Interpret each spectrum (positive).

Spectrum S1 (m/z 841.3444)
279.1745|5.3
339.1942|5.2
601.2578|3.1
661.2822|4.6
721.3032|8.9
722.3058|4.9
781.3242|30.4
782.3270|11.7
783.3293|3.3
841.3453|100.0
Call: Mass differences fit C2H4O2 to 781.3242, C6H12O6 to 661.2822. RT = 5.7 min

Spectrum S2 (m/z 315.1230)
105.0338|43.0 [C7H5O+]
149.0602|100.0 [C9H9O2+]
150.0631|11.6
Call: [M+H]+ of C18H18O5; best candidate, uncertain: Diethylene glycol dibenzoate, O=C(OCCOCCOC(=O)c1ccccc1)c1ccccc1. RT = 5.6 min.
Possible structures for C18H18O5 [M+H]+ (probability): Diethylene glycol dibenzoate, O=C(OCCOCCOC(=O)c1ccccc1)c1ccccc1 56%; not listed 44%

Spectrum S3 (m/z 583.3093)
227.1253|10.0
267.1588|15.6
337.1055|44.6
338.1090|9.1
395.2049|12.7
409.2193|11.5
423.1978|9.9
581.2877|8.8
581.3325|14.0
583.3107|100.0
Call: Tentative composition C28H48NaO11+. A better scan would help confirm this. RT = 5.5 min

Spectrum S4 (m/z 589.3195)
125.0968|42.6 [C8H13O+]
133.0880|74.3 [C6H13O3+]
189.1143|43.7 [C9H17O4+]
227.1290|100.0 [C12H19O4+]
279.1944|38.0 [C17H27O3+]
351.2130|68.7
369.1960|33.1
371.2100|52.3 [C19H31O7+]
379.1139|37.9
401.2161|47.4 [C20H33O8+]
Call: Tentative composition C29H49O12+. RT = 5.7 min

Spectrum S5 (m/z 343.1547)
105.0340|100.0 [C7H5O+]
106.0374|5.8
149.0603|4.9 [C9H9O2+]
163.0760|94.3 [C10H11O2+]
164.0785|8.7
209.0584|13.7 [C14H9O2+]
Call: [M+H]+ of C20H22O5; best candidate, uncertain: Di(propylene glycol) dibenzoate, CC(COCC(C)OC(=O)c1ccccc1)OC(=O)c1ccccc1. RT = 5.6 min.
Possible structures for C20H22O5 [M+H]+ (probability): Di(propylene glycol) dibenzoate, CC(COCC(C)OC(=O)c1ccccc1)OC(=O)c1ccccc1 59%; 2-(2-benzoyloxypropoxy)propyl benzoate, CC(COC(=O)c1ccccc1)OCC(C)OC(=O)c1ccccc1 11%; 3-(3-benzoyloxypropoxy)propyl benzoate, O=C(OCCCOCCCOC(=O)c1ccccc1)c1ccccc1 10%; 2-(1-benzoyloxypropan-2-yloxy)propyl benzoate, CC(COC(=O)c1ccccc1)OC(C)COC(=O)c1ccccc1 9%; not listed 11%

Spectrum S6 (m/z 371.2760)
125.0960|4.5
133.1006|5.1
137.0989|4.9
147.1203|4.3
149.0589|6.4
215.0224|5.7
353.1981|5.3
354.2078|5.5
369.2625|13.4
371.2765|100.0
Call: Tentative composition C21H39O5+. A better scan would help confirm this. RT = 5.5 min

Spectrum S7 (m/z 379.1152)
105.0333|14.3 [C7H5O+]
121.1004|4.1
147.1173|4.8 [C11H15+]
149.0594|15.7
197.0120|4.9
215.0228|4.4
215.1285|5.3
377.1908|3.9
377.2290|5.6
379.1171|100.0 [precursor]
Call: Tentative composition C20H20NaO6+. A better scan would help confirm this. RT = 5.6 min

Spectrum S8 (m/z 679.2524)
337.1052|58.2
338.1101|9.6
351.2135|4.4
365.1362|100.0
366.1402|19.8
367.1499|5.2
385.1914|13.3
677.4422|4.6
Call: Formula candidates: C40H39O10+ (score 0.17, explains 90%). RT = 5.6 min

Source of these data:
Species: Homo sapiens
MS platform: maXis
Preparation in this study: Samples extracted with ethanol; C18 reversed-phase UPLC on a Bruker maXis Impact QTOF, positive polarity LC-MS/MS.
Material: oral cavity swab
Clinical group: healthy late preterm infant
Method: C18 RP-UPLC maXis Impact positive mode
Accession: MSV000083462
